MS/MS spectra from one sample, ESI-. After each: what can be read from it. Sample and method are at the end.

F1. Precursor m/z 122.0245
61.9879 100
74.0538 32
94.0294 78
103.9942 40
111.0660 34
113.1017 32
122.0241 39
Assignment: Neutral losses: CO to 94.0294. Ion formula C6H4NO2-; adduct and structure open. Some main peaks are unassigned, so the spectrum may be mixed. Retention 223 s. CE 35.

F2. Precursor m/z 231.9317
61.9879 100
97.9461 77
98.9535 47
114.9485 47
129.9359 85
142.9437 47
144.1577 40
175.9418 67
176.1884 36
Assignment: Reads as inorganic or metal-containing ion. Estimated probability 0.80. Retention 224 s. CE 35.

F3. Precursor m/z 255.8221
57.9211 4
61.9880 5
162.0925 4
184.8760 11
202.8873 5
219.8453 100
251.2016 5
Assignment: Reads as inorganic or metal-containing ion. Estimated probability 0.80. Retention 224 s. CE 35.

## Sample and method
Organism or sample type: Vibrio cholerae
MS platform: Thermo Fusion Orbitrap
Study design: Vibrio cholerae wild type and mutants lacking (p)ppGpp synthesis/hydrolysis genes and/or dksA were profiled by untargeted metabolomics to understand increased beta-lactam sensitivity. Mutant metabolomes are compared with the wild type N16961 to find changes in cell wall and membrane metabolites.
Material: bacterial cells
Strain: N16961 background
Method: rp neg
Sample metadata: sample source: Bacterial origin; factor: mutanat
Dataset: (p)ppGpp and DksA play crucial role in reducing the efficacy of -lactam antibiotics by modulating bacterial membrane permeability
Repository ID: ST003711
